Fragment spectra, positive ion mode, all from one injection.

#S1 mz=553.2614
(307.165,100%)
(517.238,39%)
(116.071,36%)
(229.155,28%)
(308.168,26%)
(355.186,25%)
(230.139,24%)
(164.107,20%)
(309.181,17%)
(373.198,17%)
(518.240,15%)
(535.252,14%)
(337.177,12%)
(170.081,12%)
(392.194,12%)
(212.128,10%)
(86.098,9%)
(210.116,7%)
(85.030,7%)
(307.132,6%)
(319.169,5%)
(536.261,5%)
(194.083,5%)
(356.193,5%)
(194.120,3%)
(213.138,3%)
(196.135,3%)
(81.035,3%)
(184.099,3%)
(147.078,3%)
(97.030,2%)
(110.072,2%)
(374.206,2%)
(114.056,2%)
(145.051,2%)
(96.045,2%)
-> Losses from the precursor: H2O to 535.252, C6H12O6 to 373.198, C12H20O10 to 229.155. Fragments with one fitting formula: 170.081 C8H12NO3+, 164.107 C10H14NO+, 116.071 C5H10NO2+. Elutes at 1.3 min.

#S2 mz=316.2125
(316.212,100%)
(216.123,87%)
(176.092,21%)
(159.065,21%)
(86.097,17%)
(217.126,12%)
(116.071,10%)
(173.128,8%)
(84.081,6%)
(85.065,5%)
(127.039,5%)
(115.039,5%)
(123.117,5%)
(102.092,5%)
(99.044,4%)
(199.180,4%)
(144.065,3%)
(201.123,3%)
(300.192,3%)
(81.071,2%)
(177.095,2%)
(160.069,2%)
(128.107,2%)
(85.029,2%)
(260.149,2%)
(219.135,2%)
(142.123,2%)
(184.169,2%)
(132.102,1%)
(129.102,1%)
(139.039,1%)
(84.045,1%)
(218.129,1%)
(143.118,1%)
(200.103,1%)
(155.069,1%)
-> Tentatively COC(=O)CCC(=O)OCCN1C(C)(C)CC(O)CC1(C)C (C16H29NO5, [M+H]+). Confidence 0.62. Elutes at 1.2 min.
Assigned peaks: 84.081: C5H10N+; 85.065: C5H9O+; 86.097: C5H12N+; 99.044: C5H7O2+; 102.092: C5H12NO+; 115.039: C5H7O3+; 116.071: C5H10NO2+; 123.117: C9H15+; 127.039: C6H7O3+; 159.065: C7H11O4+; 176.092: C7H14NO4+; 216.123: C10H18NO4+; 316.212: C16H30NO5+ (precursor)
Ranked candidates for C16H29NO5 [M+H]+: 0.62 COC(=O)CCC(=O)OCCN1C(C)(C)CC(O)CC1(C)C; 0.06 C=C(CC(=O)OC)OOCCN1C(C)(C)CC(O)CC1(C)C; 0.03 COC(=O)CCC(=O)OCCN1C(C)(C)CCC(O)C1(C)C; 0.29 other

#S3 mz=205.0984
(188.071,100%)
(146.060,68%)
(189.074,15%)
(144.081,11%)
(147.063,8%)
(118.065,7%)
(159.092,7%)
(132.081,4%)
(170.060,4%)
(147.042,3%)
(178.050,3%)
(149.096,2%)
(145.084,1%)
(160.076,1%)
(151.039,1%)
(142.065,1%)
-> [M+H]+ of C11H12N2O2, probably Tryptophan, NC(Cc1c[nH]c2ccccc12)C(=O)O. Class: Indoles and derivatives. Confidence 0.84. Elutes at 1.3 min.
Assigned peaks: 118.065: C8H8N+ (loss of C3H5NO2); 132.081: C9H10N+ (loss of C2H3NO2); 144.081: C10H10N+ (loss of CH3NO2); 146.060: C9H8NO+ (loss of C2H5NO); 159.092: C10H11N2+ tryptophan immonium; 188.071: C11H10NO2+ (loss of NH3)
Ranked candidates for C11H12N2O2 [M+H]+: 0.84 Tryptophan, NC(Cc1c[nH]c2ccccc12)C(=O)O; 0.16 other

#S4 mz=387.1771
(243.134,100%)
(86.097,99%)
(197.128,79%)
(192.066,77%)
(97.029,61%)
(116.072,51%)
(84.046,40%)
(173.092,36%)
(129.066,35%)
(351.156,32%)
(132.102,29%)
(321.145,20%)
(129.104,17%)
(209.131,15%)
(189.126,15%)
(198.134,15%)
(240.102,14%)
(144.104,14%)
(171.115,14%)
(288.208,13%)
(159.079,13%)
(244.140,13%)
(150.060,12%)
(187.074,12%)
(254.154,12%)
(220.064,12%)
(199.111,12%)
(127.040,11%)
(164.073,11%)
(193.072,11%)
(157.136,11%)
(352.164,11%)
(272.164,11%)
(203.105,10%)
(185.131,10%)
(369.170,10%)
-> Losses from the precursor: 2 H2O to 351.156. Fragments with one fitting formula: 173.092 C7H13N2O3+, 132.102 C6H14NO2+, 129.066 C5H9N2O2+, 97.029 C5H5O2+, 86.097 C5H12N+. Often a marker: 86.097 (leucine or isoleucine immonium); isomers are possible. Candidate ion formulas, none certain: C17H27N2O8+ 0.27. Elutes at 1.3 min.

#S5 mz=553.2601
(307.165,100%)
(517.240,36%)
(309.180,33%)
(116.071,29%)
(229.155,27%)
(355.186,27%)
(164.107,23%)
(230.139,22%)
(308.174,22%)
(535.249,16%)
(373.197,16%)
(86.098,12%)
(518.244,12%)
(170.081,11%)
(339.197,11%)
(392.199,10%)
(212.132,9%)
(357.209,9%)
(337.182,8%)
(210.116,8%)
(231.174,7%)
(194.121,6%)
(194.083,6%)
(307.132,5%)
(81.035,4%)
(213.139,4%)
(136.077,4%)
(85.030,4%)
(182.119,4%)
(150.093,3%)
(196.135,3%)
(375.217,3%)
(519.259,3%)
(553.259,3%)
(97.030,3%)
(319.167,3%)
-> Losses from the precursor: H2O to 535.249, 2 H2O to 517.240, C6H12O6 to 373.197, C12H20O10 to 229.155. Fragments with one fitting formula: 170.081 C8H12NO3+, 164.107 C10H14NO+, 116.071 C5H10NO2+. Elutes at 1.2 min.

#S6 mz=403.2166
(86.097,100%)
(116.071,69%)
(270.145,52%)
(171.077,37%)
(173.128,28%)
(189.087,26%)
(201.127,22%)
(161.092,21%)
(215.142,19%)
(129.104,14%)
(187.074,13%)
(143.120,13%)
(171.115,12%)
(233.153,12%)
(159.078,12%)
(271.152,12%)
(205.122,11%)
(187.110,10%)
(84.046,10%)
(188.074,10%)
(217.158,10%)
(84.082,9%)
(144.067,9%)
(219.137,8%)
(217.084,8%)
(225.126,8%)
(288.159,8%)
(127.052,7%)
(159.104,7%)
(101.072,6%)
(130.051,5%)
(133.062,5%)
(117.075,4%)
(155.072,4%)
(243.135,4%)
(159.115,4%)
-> Fragments with one fitting formula: 173.128 C8H17N2O2+, 171.077 C7H11N2O3+, 161.092 C6H13N2O3+, 116.071 C5H10NO2+, 86.097 C5H12N+. Often a marker: 86.097 (leucine or isoleucine immonium); isomers are possible. Elutes at 1.2 min.

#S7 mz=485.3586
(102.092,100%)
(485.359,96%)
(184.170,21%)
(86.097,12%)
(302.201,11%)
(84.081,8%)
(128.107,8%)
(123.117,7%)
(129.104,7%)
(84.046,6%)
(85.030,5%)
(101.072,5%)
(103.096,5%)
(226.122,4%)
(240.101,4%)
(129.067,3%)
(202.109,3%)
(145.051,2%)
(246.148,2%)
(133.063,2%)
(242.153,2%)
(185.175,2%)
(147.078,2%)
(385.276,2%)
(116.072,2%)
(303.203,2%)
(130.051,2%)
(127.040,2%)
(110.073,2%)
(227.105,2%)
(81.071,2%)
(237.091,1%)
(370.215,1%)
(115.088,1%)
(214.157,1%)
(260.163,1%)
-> Tentatively CC1(C)CC(OC(=O)CCC(=O)OC2CC(C)(C)N(CCO)C(C)(C)C2)CC(C)(C)N1CCO (C26H48N2O6, [M+H]+). Confidence 0.69. Elutes at 1.2 min.
Assigned peaks: 84.081: C5H10N+; 86.097: C5H12N+; 102.092: C5H12NO+; 123.117: C9H15+; 128.107: C7H14NO+; 184.170: C11H22NO+; 226.122: C15H16NO+; 485.359: C26H49N2O6+ (precursor)
Ranked candidates for C26H48N2O6 [M+H]+: 0.69 CC1(C)CC(OC(=O)CCC(=O)OC2CC(C)(C)N(CCO)C(C)(C)C2)CC(C)(C)N1CCO; 0.04 CCON1C(C)(C)CC(OC(=O)CCC(=O)OC2CC(C)(C)N(OCC)C(C)(C)C2)CC1(C)C; 0.27 other

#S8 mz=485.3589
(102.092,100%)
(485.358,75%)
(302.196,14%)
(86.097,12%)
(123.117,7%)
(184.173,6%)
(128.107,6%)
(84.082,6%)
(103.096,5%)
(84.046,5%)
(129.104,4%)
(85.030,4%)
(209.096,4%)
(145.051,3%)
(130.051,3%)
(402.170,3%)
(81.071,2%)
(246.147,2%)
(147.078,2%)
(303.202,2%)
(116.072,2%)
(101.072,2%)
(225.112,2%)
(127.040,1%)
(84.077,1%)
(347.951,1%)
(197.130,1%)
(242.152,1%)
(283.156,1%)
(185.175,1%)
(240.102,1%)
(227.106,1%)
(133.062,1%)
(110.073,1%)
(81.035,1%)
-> Tentatively CC1(C)CC(OC(=O)CCC(=O)OC2CC(C)(C)N(CCO)C(C)(C)C2)CC(C)(C)N1CCO (C26H48N2O6, [M+H]+). Confidence 0.70. Elutes at 1.3 min.
Assigned peaks: 86.097: C5H12N+; 102.092: C5H12NO+; 123.117: C9H15+; 128.107: C7H14NO+; 302.196: C15H28NO5+; 485.358: C26H49N2O6+ (precursor)
Ranked candidates for C26H48N2O6 [M+H]+: 0.70 CC1(C)CC(OC(=O)CCC(=O)OC2CC(C)(C)N(CCO)C(C)(C)C2)CC(C)(C)N1CCO; 0.04 CCON1C(C)(C)CC(OC(=O)CCC(=O)OC2CC(C)(C)N(OCC)C(C)(C)C2)CC1(C)C; 0.26 other

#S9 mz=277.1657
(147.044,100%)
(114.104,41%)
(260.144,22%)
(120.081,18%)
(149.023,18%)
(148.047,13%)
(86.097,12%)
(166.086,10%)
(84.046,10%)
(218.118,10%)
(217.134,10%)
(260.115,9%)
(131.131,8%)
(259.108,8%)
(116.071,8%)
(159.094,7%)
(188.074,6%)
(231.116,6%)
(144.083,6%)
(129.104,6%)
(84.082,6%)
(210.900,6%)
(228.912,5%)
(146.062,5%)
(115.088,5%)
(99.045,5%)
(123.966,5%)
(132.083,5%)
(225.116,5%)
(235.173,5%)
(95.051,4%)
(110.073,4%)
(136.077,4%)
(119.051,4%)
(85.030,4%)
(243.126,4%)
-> Fragments with one fitting formula: 120.081 C8H10N+, 116.071 C5H10NO2+, 86.097 C5H12N+. Often a marker: 120.081 (phenylalanine immonium); isomers are possible. Candidate ion formulas, none certain: C14H21N4O2+ 0.20. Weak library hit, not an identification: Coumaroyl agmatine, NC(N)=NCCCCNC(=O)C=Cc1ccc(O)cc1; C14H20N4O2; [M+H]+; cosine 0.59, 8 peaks. Elutes at 1.2 min.

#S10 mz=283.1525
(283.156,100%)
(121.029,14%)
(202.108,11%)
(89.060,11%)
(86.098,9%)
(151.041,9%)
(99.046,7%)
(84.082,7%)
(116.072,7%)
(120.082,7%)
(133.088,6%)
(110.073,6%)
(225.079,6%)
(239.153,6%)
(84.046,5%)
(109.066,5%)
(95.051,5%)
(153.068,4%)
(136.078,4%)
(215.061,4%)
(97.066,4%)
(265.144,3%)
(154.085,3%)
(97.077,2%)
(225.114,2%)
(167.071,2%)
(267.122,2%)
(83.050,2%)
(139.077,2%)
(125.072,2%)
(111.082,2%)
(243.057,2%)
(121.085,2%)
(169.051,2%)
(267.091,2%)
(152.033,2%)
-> Fragments with one fitting formula: 89.060 C4H9O2+, 84.082 C5H10N+. Often a marker: 89.060 (polyethylene glycol unit), 84.082 (lysine or pipecolate immonium); isomers are possible. Elutes at 1.2 min.

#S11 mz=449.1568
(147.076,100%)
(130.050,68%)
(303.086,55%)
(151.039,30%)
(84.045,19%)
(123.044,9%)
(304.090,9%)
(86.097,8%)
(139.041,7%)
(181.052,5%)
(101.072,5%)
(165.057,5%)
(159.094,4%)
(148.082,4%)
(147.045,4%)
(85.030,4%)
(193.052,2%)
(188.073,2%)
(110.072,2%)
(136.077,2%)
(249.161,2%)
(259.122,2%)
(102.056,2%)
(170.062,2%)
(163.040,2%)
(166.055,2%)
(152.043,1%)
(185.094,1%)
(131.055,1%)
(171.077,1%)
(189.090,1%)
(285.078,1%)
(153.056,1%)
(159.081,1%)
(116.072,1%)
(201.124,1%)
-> C21H25N2O9+; most likely C21H24N2O9 as [M+H]+. No structure assigned. Confidence 0.88. Elutes at 1.3 min.
Assigned peaks: 84.045: C4H6NO+; 86.097: C5H12N+; 123.044: C7H7O2+; 130.050: C5H8NO3+; 147.076: C5H11N2O3+; 151.039: C8H7O3+; 303.086: C16H15O6+
Ranked candidates for C21H24N2O9 [M+H]+: 0.15 NC(=O)CCC(NCc1c(O)cc(O)c2c1OC(c1ccc(O)c(O)c1)C(O)C2)C(=O)O (in silico); 0.85 other

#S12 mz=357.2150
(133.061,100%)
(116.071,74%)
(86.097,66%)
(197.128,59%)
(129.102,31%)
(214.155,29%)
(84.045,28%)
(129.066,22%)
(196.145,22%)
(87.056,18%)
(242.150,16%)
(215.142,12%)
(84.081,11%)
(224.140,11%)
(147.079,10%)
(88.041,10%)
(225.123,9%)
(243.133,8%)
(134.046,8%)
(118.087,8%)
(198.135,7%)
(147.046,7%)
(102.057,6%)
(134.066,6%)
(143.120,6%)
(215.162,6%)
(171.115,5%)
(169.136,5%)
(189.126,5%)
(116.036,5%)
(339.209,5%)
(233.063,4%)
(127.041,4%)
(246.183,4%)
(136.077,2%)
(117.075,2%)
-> Best ion formula, uncertain: C16H29N4O5+. A better scan would help confirm this. Confidence 0.72. Elutes at 1.3 min.
Assigned peaks: 84.045: C4H6NO+; 84.081: C5H10N+; 86.097: C5H12N+; 87.056: C3H7N2O+; 116.071: C5H10NO2+; 118.087: C5H12NO2+; 129.066: C5H9N2O2+; 129.102: C6H13N2O+; 133.061: C4H9N2O3+; 147.079: C8H9N3+•; 196.145: C10H18N3O+; 197.128: C10H17N2O2+; 214.155: C10H20N3O2+; 215.142: C13H17N3+•; 224.140: C11H18N3O2+; 225.123: C11H17N2O3+; 242.150: C11H20N3O3+; 243.133: C11H19N2O4+
Ranked candidates for C16H28N4O5 [M+H]+: 0.29 Gln-Leu-Pro, CC(C)CC(NC(=O)C(N)CCC(N)=O)C(=O)N1CCCC1C(=O)O; 0.08 Gln-Ile-Pro, CCC(C)C(NC(=O)C(N)CCC(N)=O)C(=O)N1CCCC1C(=O)O; 0.63 other

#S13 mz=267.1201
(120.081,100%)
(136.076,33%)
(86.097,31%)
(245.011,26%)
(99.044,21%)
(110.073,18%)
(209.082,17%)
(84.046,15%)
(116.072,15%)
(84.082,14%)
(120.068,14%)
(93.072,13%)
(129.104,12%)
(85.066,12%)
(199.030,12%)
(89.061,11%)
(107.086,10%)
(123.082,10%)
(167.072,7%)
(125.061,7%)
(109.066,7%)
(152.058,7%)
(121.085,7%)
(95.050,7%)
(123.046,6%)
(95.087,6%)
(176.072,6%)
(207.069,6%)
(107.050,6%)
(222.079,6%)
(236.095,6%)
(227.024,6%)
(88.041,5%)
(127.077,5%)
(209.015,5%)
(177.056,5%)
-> Fragments with one fitting formula: 136.076 C8H10NO+, 120.081 C8H10N+, 99.044 C5H7O2+. Often a marker: 136.076 (tyrosine immonium), 120.081 (phenylalanine immonium); isomers are possible. Elutes at 1.3 min.

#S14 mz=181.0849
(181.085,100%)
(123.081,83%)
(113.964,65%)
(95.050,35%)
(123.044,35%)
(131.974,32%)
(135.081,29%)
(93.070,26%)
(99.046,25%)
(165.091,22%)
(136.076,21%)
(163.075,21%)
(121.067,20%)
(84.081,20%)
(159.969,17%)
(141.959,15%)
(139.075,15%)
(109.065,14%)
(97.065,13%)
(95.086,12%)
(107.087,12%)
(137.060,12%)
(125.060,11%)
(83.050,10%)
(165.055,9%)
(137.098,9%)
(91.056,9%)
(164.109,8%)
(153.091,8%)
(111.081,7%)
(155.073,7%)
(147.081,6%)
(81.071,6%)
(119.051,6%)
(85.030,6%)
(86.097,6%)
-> Losses from the precursor: H2O to 163.075, C2H2O to 139.075. Fragments with one fitting formula: 136.076 C8H10NO+, 125.060 C7H9O2+, 123.044 C7H7O2+, 111.081 C7H11O+, 109.065 C7H9O+, 97.065 C6H9O+, 95.086 C7H11+, 95.050 C6H7O+, 93.070 C7H9+, 83.050 C5H7O+. Often a marker: 136.076 (tyrosine immonium); isomers are possible. Elutes at 1.2 min.

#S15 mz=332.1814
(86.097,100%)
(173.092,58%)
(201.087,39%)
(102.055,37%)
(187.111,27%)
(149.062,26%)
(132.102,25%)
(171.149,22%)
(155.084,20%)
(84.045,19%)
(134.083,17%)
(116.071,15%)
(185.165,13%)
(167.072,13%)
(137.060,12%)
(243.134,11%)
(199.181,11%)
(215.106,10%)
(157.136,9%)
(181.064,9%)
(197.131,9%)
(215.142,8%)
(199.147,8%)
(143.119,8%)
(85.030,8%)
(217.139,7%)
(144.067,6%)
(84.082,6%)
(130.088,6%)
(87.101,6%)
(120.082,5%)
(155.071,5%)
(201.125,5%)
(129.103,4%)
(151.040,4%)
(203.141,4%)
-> Best ion formula, uncertain: C14H26N3O6+. Confidence 0.56. Elutes at 1.2 min.
Assigned peaks: 84.045: C4H6NO+; 86.097: C5H12N+; 102.055: C4H8NO2+; 116.071: C5H10NO2+; 129.103: C6H13N2O+; 132.102: C6H14NO2+; 134.083: C8H10N2+•; 137.060: C8H9O2+; 151.040: C8H7O3+; 155.071: C8H11O3+; 167.072: C12H9N+•; 171.149: C9H19N2O+; 173.092: C7H13N2O3+; 185.165: C10H21N2O+; 187.111: C11H13N3+•; 199.181: C11H23N2O+; 201.087: C8H13N2O4+; 215.106: C12H13N3O+•; 243.134: C11H19N2O4+ (loss of C3H7NO2)

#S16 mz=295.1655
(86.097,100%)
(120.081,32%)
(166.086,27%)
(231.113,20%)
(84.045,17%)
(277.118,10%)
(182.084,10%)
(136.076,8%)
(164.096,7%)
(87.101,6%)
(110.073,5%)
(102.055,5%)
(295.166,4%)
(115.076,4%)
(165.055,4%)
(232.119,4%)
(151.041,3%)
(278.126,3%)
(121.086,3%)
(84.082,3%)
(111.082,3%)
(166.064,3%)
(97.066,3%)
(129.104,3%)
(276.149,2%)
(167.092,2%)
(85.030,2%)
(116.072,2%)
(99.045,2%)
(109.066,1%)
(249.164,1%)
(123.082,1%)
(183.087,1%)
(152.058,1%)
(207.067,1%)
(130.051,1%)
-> Tentatively H-Leu-Tyr-OH, CC(C)CC(N)C(=O)NC(Cc1ccc(O)cc1)C(=O)O or a related isomer (C15H22N2O4, [M+H]+). Class: Carboxylic acids and derivatives. Confidence 0.54. Elutes at 1.2 min.
Assigned peaks: 84.045: C4H6NO+; 86.097: C5H12N+; 102.055: C4H8NO2+; 115.076: C6H11O2+; 120.081: C8H10N+; 136.076: C8H10NO+; 166.086: C9H12NO2+; 231.113: C13H15N2O2+ (loss of C2H8O2); 295.166: C15H23N2O4+ (precursor)
Ranked candidates for C15H22N2O4 [M+H]+: 0.54 H-Leu-Tyr-OH, CC(C)CC(N)C(=O)NC(Cc1ccc(O)cc1)C(=O)O; 0.11 Ile-Tyr, CCC(C)C(N)C(=O)NC(Cc1ccc(O)cc1)C(=O)O; 0.35 other

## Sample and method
Listed for the study as a whole: Homo sapiens, environmental samples
Acquired on: Orbitrap (Q-Exactive)
Preparation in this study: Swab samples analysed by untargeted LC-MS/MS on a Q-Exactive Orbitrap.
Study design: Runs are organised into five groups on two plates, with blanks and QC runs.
Material: swab
Accession: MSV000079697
